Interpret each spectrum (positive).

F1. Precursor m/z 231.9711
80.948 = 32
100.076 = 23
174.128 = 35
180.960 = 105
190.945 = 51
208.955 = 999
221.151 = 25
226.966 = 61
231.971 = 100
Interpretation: Likely inorganic or metal-containing ion. Observed at 48 s.

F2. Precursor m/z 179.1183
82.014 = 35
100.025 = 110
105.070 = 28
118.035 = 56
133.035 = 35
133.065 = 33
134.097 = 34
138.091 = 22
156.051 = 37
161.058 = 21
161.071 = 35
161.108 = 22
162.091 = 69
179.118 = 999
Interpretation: Ion formula probably C10H15N2O+. This ion alone may not settle the call. Observed at 55 s.

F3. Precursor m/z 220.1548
60.082 = 258 C3H10N+ (C7H12O4 lost)
85.029 = 308 C4H5O2+ (C6H17NO2 lost)
88.076 = 296 C4H10NO+ (C6H12O3 lost)
98.097 = 211 C6H12N+ (C4H10O4 lost)
99.044 = 148 C5H7O2+ (C5H15NO2 lost)
101.060 = 166 C5H9O2+ (C5H13NO2 lost)
112.076 = 429 C6H10NO+ (C4H12O3 lost)
132.102 = 162 C6H14NO2+ (C4H8O2 lost)
156.103 = 217 C8H14NO2+ (C2H8O2 lost)
176.082 = 251
188.128 = 446 C9H18NO3+ (CH4O lost)
197.991 = 201
202.123 = 242
220.153 = 999 precursor
Interpretation: Likely formula C10H21NO4 ([M+H]+, ion C10H22NO4+). Observed at 50 s.

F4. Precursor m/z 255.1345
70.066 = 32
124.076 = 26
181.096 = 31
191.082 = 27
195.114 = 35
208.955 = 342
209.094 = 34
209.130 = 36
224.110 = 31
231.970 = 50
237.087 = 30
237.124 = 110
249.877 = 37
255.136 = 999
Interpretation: Neutral losses: H2O to 237.124, CH2O2 to 209.130, C2H6O to 209.094, C2H4O2 to 195.114. Fragments with one fitting formula: 124.076 C7H10NO+, 70.066 C4H8N+. Observed at 53 s.

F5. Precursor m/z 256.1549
70.066 = 27 C4H8N+ (C9H14O4 lost)
86.061 = 34 C4H8NO+ (C9H14O3 lost)
88.076 = 23 C4H10NO+ (C9H12O3 lost)
98.097 = 32 C6H12N+ (C7H10O4 lost)
126.092 = 24 C7H12NO+ (C6H10O3 lost)
128.071 = 30 C6H10NO2+ (C7H12O2 lost)
142.087 = 31 C7H12NO2+ (C6H10O2 lost)
196.133 = 34 C11H18NO2+ (C2H4O2 lost)
209.956 = 82
222.915 = 23
238.144 = 108 C13H20NO3+ (H2O lost)
238.180 = 58
250.910 = 46
256.155 = 999 precursor
Interpretation: Ion formula probably C13H22NO4+. Observed at 52 s.

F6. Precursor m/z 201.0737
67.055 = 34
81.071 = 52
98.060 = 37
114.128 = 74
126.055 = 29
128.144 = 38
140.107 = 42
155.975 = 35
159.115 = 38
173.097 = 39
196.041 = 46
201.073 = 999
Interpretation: Ion formula probably C7H14NaO5+. This spectrum alone may not be enough to confirm it. Observed at 58 s.

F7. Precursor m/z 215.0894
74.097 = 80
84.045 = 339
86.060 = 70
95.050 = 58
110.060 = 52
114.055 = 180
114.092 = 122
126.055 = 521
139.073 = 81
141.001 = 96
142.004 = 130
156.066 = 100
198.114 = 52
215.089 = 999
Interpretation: Fragments with one fitting formula: 156.066 C7H10NO3+, 110.060 C6H8NO+, 86.060 C4H8NO+, 84.045 C4H6NO+. Observed at 58 s.

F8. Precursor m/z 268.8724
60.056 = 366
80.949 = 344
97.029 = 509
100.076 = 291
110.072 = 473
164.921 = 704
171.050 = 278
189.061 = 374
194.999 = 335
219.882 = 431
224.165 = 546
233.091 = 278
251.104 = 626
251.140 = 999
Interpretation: Likely inorganic or metal-containing ion. A better scan would help confirm this. Observed at 49 s.

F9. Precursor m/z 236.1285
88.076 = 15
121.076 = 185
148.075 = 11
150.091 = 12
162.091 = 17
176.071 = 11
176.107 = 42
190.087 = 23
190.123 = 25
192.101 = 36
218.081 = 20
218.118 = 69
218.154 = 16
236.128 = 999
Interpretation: Ion formula probably C13H18NO3+. Observed at 58 s.

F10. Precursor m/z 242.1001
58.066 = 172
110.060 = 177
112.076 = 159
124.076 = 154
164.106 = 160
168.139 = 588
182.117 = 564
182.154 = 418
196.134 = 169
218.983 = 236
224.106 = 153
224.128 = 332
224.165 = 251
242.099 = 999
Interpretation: The ion is C9H17NNaO5+. This ion alone may not settle the call. Observed at 56 s.

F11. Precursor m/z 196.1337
84.081 = 29 C5H10N+ (C6H8O2 lost)
108.081 = 21 C7H10N+ (C4H8O2 lost)
130.982 = 23
134.097 = 21 C9H12N+ (C2H6O2 lost)
136.076 = 37 C8H10NO+ (C3H8O lost)
146.060 = 28
148.076 = 25 C9H10NO+ (C2H8O lost)
150.091 = 35 C9H12NO+ (C2H6O lost)
152.107 = 20 C9H14NO+ (C2H4O lost)
164.071 = 114
168.065 = 22
178.085 = 74
178.123 = 44 C11H16NO+ (H2O lost)
196.133 = 999 precursor
Interpretation: Ion formula probably C11H18NO2+. A better scan would help confirm this. Observed at 54 s.

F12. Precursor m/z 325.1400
74.097 = 40 C4H12N+
136.075 = 38 C8H10NO+ (C7H11NO5 lost)
150.056 = 40 C8H8NO2+ (C7H13NO4 lost)
247.109 = 82 C13H15N2O3+ (C2H6O3 lost)
251.101 = 36
261.087 = 82 C13H13N2O4+ (C2H8O2 lost)
265.118 = 34
279.095 = 71
289.083 = 42
289.119 = 87 C15H17N2O4+ (2 H2O lost)
307.091 = 100
307.130 = 162 C15H19N2O5+ (H2O lost)
307.168 = 34
325.142 = 999 precursor
Interpretation: Ion formula probably C15H21N2O6+. Observed at 56 s.

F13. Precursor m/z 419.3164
57.071 = 380 C4H9+
69.034 = 54 C4H5O+
71.086 = 999 C5H11+
74.097 = 98
74.911 = 51
85.102 = 462 C6H13+
149.024 = 846 C8H5O3+
Interpretation: Likely formula C26H42O4 ([M+H]+, ion C26H43O4+). Likely class: Benzene and substituted derivatives. Observed at 56 s.
Possible structures for C26H42O4 [M+H]+ (probability): Diisononyl phthalate, CC(C)CCCCCCOC(=O)c1ccccc1C(=O)OCCCCCCC(C)C: 30%; Bis(3,5,5-trimethylhexyl) phthalate, CC(CCOC(=O)c1ccccc1C(=O)OCCC(C)CC(C)(C)C)CC(C)(C)C: 5%; bis(2,4-dimethylheptyl) benzene-1,2-dicarboxylate, CCCC(C)CC(C)COC(=O)c1ccccc1C(=O)OCC(C)CC(C)CCC: 3%; not listed: 62%

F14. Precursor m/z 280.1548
86.061 = 11 C4H8NO+ (C11H14O3 lost)
162.092 = 8 C10H12NO+ (C5H10O3 lost)
164.921 = 14
194.117 = 33
220.097 = 9 C12H14NO3+ (C3H8O lost)
220.134 = 20 C13H18NO2+ (C2H4O2 lost)
220.926 = 15
234.112 = 10
234.150 = 14 C14H20NO2+ (CH2O2 lost)
262.075 = 9
262.110 = 22
262.145 = 20 C15H20NO3+ (H2O lost)
263.102 = 10
280.155 = 999 precursor
Interpretation: Ion formula probably C15H22NO4+. Observed at 57 s.

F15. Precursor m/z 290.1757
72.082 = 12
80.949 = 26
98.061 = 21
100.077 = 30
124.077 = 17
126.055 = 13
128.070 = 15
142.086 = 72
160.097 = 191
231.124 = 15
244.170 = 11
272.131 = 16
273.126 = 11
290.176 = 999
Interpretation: Candidate ion formulas, none certain: C17H24NO3+, score 0.90. Top candidate: [M+H]+ of C17H23NO3. Under C17H24NO3+: assigned ions: 244.170 C16H22NO+, 160.097 C7H14NO3+, 142.086 C7H12NO2+, 128.070 C6H10NO2+, 126.055 C6H8NO2+, 124.077 C7H10NO+, 100.077 C5H10NO+, 98.061 C5H8NO+, 72.082 C4H10N+. Observed at 52 s.

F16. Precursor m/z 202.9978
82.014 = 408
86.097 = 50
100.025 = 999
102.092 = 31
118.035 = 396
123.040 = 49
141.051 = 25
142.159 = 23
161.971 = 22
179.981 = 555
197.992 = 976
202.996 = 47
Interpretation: Reads as magnesium adduct ion (MgC4H7N2O4S+). Observed at 49 s.

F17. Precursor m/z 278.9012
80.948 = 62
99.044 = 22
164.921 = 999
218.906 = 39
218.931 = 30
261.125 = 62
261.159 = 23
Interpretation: Likely inorganic or metal-containing ion. A better scan would help confirm this. Observed at 48 s.

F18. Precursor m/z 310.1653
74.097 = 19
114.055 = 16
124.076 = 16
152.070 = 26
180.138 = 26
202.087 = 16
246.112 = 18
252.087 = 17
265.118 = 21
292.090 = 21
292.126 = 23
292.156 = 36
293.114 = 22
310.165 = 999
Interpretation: Ion formula probably C16H24NO5+. Observed at 57 s.

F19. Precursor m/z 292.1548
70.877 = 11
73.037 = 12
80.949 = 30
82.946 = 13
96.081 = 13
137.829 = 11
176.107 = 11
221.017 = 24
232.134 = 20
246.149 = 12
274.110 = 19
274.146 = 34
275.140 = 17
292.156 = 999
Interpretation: Likely formula C16H21NO4 ([M+H]+, ion C16H22NO4+). Observed at 51 s.

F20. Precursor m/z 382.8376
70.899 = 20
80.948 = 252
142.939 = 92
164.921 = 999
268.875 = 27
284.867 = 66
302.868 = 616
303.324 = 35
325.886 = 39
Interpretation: Likely inorganic or metal-containing ion. Observed at 47 s.

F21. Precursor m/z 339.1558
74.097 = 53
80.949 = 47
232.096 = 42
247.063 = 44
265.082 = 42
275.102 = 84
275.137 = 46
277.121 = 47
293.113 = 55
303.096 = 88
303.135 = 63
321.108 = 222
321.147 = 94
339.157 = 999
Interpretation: Ion formula probably C16H23N2O6+. A better scan would help confirm this. Observed at 54 s.

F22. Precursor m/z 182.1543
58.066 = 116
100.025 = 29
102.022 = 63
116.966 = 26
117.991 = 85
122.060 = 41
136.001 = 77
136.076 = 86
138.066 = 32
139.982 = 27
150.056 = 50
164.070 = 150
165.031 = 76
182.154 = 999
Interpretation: Ion formula probably C11H20NO+. This spectrum alone may not be enough to confirm it. Observed at 58 s.

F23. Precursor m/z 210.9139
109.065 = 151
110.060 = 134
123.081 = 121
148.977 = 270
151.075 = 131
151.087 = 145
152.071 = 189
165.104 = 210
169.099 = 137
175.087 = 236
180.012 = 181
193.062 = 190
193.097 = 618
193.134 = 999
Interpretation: No confident match or formula. Observed at 52 s.

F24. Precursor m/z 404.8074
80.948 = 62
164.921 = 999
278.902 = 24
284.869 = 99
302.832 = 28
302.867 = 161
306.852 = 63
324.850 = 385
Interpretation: Likely inorganic or metal-containing ion. Observed at 47 s.

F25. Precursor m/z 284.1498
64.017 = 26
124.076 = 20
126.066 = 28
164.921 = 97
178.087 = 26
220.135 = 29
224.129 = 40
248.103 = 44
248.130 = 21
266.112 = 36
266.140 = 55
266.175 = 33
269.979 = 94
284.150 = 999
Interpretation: Ion formula probably C14H22NO5+. This ion alone may not settle the call. Observed at 52 s.

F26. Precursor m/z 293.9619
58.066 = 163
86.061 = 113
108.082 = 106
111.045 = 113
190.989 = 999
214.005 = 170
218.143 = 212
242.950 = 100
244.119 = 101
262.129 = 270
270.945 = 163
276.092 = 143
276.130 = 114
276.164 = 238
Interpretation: Likely inorganic or metal-containing ion. A better scan would help confirm this. Observed at 49 s.

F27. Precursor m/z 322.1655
70.066 = 23 C4H8N+
72.082 = 15 C4H10N+
74.097 = 55 C4H12N+
94.066 = 13 C6H8N+
166.123 = 66 C10H16NO+ (C7H8O4 lost)
174.057 = 13
176.093 = 16 C7H14NO4+ (C10H10O lost)
216.103 = 14 C13H14NO2+ (C4H10O3 lost)
258.115 = 14
276.093 = 15
304.122 = 26
304.158 = 29
305.113 = 25
322.166 = 999 precursor
Interpretation: Ion formula probably C17H24NO5+. A better scan would help confirm this. Observed at 55 s.

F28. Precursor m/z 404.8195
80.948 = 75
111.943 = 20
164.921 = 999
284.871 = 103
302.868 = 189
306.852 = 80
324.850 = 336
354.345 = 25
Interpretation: Likely inorganic or metal-containing ion. Observed at 48 s.

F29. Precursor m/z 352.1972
74.061 = 835 C3H8NO+
74.097 = 741 C4H12N+
88.076 = 659 C4H10NO+
98.061 = 524 C5H8NO+
112.076 = 412 C6H10NO+
116.072 = 400 C5H10NO2+
118.086 = 442 C5H12NO2+
132.102 = 469 C6H14NO2+
142.087 = 555 C7H12NO2+
160.096 = 380 C7H14NO3+ (C8H16O5 lost)
174.113 = 897 C8H16NO3+ (C7H14O5 lost)
218.888 = 999
334.097 = 656
334.137 = 559
Interpretation: Likely formula C15H29NO8 ([M+H]+, ion C15H30NO8+). A better scan would help confirm this. Observed at 53 s.

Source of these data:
Source given for the study: environmental samples
Acquired on: Q Exactive HF
Preparation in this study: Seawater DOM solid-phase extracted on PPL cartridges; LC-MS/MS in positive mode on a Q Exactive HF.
Setting: incubation experiment E1
Extract: PPL solid-phase extraction
Method: LC-MS/MS positive mode, Q Exactive HF
Material: seawater dissolved organic matter
Project: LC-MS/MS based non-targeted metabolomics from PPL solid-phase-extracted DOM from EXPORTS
